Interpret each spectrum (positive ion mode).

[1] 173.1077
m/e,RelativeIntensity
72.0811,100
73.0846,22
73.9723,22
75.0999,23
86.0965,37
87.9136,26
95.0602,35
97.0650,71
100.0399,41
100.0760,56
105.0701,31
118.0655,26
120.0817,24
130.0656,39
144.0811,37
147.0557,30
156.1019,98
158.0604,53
Best ion formula, uncertain: C11H13N2+. A better scan would help confirm this. Some main peaks are unassigned, so the spectrum may be mixed. RT 1.8 min.

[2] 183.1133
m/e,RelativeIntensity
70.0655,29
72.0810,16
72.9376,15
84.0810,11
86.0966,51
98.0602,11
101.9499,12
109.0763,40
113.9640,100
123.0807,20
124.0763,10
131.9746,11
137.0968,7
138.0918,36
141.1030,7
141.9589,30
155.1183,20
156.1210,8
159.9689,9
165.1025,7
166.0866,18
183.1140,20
Best ion formula, uncertain: C9H15N2O2+. A better scan would help confirm this. Estimated probability 0.89. RT 1.9 min.
Peak formulas, by exact mass: 70.0655: C4H8N+ (loss of C5H7NO2); 72.0810: C4H10N+ (loss of C5H5NO2); 84.0810: C5H10N+ (loss of C4H5NO2); 86.0966: C5H12N+ (loss of C4H3NO2); 98.0602: C5H8NO+ (loss of C4H7NO); 109.0763: C6H9N2+ (loss of C3H6O2); 123.0807: C8H11O+ (loss of CH4N2O); 124.0763: C7H10NO+ (loss of C2H5NO); 138.0918: C8H12NO+ (loss of CH3NO); 141.1030: C7H13N2O+ (loss of C2H2O); 155.1183: C8H15N2O+ (loss of CO); 165.1025: C9H13N2O+ (loss of H2O); 166.0866: C9H12NO2+ (loss of NH3); 183.1140: precursor

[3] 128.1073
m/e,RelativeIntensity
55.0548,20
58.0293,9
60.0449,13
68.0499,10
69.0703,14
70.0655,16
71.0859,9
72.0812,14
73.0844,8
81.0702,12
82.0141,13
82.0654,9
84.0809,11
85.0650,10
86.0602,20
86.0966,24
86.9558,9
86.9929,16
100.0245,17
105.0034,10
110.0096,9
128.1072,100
Likely formula C7H13NO ([M+H]+, ion C7H14NO+). Estimated probability 0.78. RT 1.9 min.
Peak formulas, by exact mass: 55.0548: C4H7+ (loss of C3H7NO); 58.0293: C2H4NO+ (loss of C5H10); 60.0449: C2H6NO+ (loss of C5H8); 68.0499: C4H6N+ (loss of C3H8O); 69.0703: C5H9+ (loss of C2H5NO); 70.0655: C4H8N+ (loss of C3H6O); 71.0859: C5H11+ (loss of C2H3NO); 72.0812: C4H10N+ (loss of C3H4O); 81.0702: C6H9+ (loss of CH5NO); 82.0654: C5H8N+ (loss of C2H6O); 84.0809: C5H10N+ (loss of C2H4O); 85.0650: C5H9O+ (loss of C2H5N); 86.0602: C4H8NO+ (loss of C3H6); 86.0966: C5H12N+ (loss of C2H2O); 128.1072: precursor

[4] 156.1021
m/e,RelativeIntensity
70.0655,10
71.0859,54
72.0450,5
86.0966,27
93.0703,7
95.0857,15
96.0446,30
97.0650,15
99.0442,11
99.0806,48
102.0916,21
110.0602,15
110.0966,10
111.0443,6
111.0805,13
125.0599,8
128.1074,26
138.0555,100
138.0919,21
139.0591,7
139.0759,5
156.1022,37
Likely formula C8H13NO2 ([M+H]+, ion C8H14NO2+). Estimated probability 0.86. RT 1.9 min.
Peak formulas, by exact mass: 70.0655: C4H8N+ (loss of C4H6O2); 71.0859: C5H11+ (loss of C3H3NO2); 72.0450: C3H6NO+ (loss of C5H8O); 86.0966: C5H12N+ (loss of C3H2O2); 93.0703: C7H9+ (loss of CH5NO2); 95.0857: C7H11+ (loss of CH3NO2); 96.0446: C5H6NO+ (loss of C3H8O); 97.0650: C6H9O+ (loss of C2H5NO); 99.0442: C5H7O2+ (loss of C3H7N); 99.0806: C6H11O+ (loss of C2H3NO); 102.0916: C5H12NO+ (loss of C3H2O); 110.0602: C6H8NO+ (loss of C2H6O); 110.0966: C7H12N+ (loss of CH2O2); 111.0443: C6H7O2+ (loss of C2H7N); 111.0805: C7H11O+ (loss of CH3NO); 125.0599: C7H9O2+ (loss of CH5N); 128.1074: C7H14NO+ (loss of CO); 138.0919: C8H12NO+ (loss of H2O); 139.0759: C8H11O2+ (loss of NH3); 156.1022: precursor

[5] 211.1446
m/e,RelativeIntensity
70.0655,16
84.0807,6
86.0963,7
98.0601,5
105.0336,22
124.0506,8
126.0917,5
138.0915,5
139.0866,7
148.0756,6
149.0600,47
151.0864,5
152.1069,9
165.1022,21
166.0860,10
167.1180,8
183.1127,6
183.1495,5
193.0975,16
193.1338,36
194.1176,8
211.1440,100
Composition C11H19N2O2+; not identified further. Estimated probability 0.99. RT 1.9 min.
Peak formulas, by exact mass: 70.0655: C4H8N+ (loss of C7H11NO2); 84.0807: C5H10N+ (loss of C6H9NO2); 86.0963: C5H12N+ (loss of C6H7NO2); 98.0601: C5H8NO+ (loss of C6H11NO); 105.0336: C7H5O+ (loss of C4H14N2O); 126.0917: C7H12NO+ (loss of C4H7NO); 138.0915: C8H12NO+ (loss of C3H7NO); 139.0866: C7H11N2O+ (loss of C4H8O); 148.0756: C9H10NO+ (loss of C2H9NO); 151.0864: C8H11N2O+ (loss of C3H8O); 152.1069: C9H14NO+ (loss of C2H5NO); 165.1022: C9H13N2O+ (loss of C2H6O); 166.0860: C9H12NO2+ (loss of C2H7N); 167.1180: C9H15N2O+ (loss of C2H4O); 183.1127: C9H15N2O2+ (loss of C2H4); 183.1495: C10H19N2O+ (loss of CO); 193.1338: C11H17N2O+ (loss of H2O); 194.1176: C11H16NO2+ (loss of NH3); 211.1440: precursor

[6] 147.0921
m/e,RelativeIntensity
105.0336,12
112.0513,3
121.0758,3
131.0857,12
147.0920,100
Composition C9H11N2+; not identified further. A better scan would help confirm this. RT 1.9 min.

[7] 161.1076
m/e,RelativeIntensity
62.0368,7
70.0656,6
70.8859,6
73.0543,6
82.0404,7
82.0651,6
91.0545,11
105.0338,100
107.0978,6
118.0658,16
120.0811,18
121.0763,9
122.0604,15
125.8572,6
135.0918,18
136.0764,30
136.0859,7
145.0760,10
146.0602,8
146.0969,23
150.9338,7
Best ion formula, uncertain: C10H13N2+. A better scan would help confirm this. Some main peaks are unassigned, so the spectrum may be mixed. RT 1.9 min.

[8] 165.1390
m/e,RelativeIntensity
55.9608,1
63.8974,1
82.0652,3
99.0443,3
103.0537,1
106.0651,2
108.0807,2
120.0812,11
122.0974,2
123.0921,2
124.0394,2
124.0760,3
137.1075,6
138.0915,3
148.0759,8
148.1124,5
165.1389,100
Best ion formula, uncertain: C10H17N2+. Estimated probability 0.87. RT 1.9 min.
Peak formulas, by exact mass: 82.0652: C5H8N+ (loss of C5H9N); 106.0651: C7H8N+ (loss of C3H9N); 108.0807: C7H10N+ (loss of C3H7N); 120.0812: C8H10N+ (loss of C2H7N); 122.0974: C8H12N+ (loss of C2H5N); 123.0921: C7H11N2+ (loss of C3H6); 137.1075: C8H13N2+ (loss of C2H4); 148.1124: C10H14N+ (loss of NH3); 165.1389: precursor

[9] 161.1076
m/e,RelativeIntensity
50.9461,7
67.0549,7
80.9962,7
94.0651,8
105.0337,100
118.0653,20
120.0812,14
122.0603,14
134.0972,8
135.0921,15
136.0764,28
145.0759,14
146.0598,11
Best ion formula, uncertain: C10H13N2+. A better scan would help confirm this. Some main peaks are unassigned, so the spectrum may be mixed. RT 1.9 min.

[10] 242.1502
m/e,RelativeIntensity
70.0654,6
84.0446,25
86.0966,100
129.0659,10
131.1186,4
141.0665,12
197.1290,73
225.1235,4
Tentatively CC(C)CC1NC(=O)C(CCC(N)=O)NC1=O or a related isomer (C11H19N3O3, [M+H]+). Likely class: Carboxylic acids and derivatives. Estimated probability 0.51. RT 1.9 min.
Possible structures for C11H19N3O3 [M+H]+ (probability): 51% CC(C)CC1NC(=O)C(CCC(N)=O)NC1=O; 14% CC(C)CC(NC(=O)C1CCC(=O)N1)C(N)=O; 35% something else
Peak formulas, by exact mass: 70.0654: C4H8N+ (loss of C7H12N2O3); 84.0446: C4H6NO+ (loss of C7H14N2O2); 86.0966: C5H12N+ (loss of C6H8N2O3); 129.0659: C5H9N2O2+ (loss of C6H11NO); 131.1186: C6H15N2O+ (loss of C5H5NO2); 141.0665: C6H9N2O2+ (loss of C5H11NO); 197.1290: C10H17N2O2+ (loss of CH3NO); 225.1235: C11H17N2O3+ (loss of NH3)

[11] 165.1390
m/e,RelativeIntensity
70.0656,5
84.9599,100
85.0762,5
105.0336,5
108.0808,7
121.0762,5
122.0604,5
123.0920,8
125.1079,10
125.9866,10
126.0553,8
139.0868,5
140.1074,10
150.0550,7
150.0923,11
Best ion formula, uncertain: C10H17N2+. A better scan would help confirm this. Some main peaks are unassigned, so the spectrum may be mixed. RT 1.9 min.

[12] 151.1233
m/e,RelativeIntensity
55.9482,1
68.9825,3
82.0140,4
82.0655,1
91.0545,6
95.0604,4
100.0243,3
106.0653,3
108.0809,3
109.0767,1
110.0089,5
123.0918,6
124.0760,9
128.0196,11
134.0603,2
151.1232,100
Best ion formula, uncertain: C9H15N2+. A better scan would help confirm this. RT 1.9 min.

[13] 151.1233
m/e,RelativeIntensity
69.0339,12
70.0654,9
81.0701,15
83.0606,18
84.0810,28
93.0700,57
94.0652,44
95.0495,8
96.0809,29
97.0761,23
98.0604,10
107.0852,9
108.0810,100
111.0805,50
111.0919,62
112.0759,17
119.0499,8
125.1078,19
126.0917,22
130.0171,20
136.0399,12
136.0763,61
Best ion formula, uncertain: C9H15N2+. A better scan would help confirm this. Estimated probability 0.86. RT 1.9 min.
Peak formulas, by exact mass: 70.0654: C4H8N+ (loss of C5H7N); 81.0701: C6H9+ (loss of C3H6N2); 83.0606: C4H7N2+ (loss of C5H8); 84.0810: C5H10N+ (loss of C4H5N); 93.0700: C7H9+ (loss of C2H6N2); 94.0652: C6H8N+ (loss of C3H7N); 96.0809: C6H10N+ (loss of C3H5N); 97.0761: C5H9N2+ (loss of C4H6); 107.0852: C8H11+ (loss of CH4N2); 108.0810: C7H10N+ (loss of C2H5N); 111.0919: C6H11N2+ (loss of C3H4); 125.1078: C7H13N2+ (loss of C2H2)

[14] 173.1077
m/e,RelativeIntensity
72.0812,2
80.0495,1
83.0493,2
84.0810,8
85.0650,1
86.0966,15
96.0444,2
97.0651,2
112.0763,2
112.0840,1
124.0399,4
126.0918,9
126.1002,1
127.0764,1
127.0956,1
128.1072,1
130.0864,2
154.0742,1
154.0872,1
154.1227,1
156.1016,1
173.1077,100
Best ion formula, uncertain: C11H13N2+. RT 1.9 min.

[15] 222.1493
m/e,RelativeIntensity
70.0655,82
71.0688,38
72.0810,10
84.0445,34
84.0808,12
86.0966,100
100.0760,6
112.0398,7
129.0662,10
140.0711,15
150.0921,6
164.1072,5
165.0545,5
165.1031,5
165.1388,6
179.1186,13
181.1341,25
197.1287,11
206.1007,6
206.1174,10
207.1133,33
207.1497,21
Composition C13H20NO2+; not identified further. A better scan would help confirm this. Estimated probability 0.97. RT 1.9 min.
Peak formulas, by exact mass: 70.0655: C4H8N+ (loss of C9H12O2); 72.0810: C4H10N+ (loss of C9H10O2); 84.0445: C4H6NO+ (loss of C9H14O); 84.0808: C5H10N+ (loss of C8H10O2); 86.0966: C5H12N+ (loss of C8H8O2); 100.0760: C5H10NO+ (loss of C8H10O); 112.0398: C5H6NO2+ (loss of C8H14); 140.0711: C7H10NO2+ (loss of C6H10); 150.0921: C9H12NO+ (loss of C4H8O); 164.1072: C10H14NO+ (loss of C3H6O); 206.1174: C12H16NO2+ (loss of CH4)

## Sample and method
Source: Homo sapiens
Mass spectrometer: Q Exactive
Material: tooth crown (enamel and dentin)
Method: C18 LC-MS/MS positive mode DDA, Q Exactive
Treatment: hydrogen peroxide bleaching
Title: phase 3 300 human teeth samples
Accession: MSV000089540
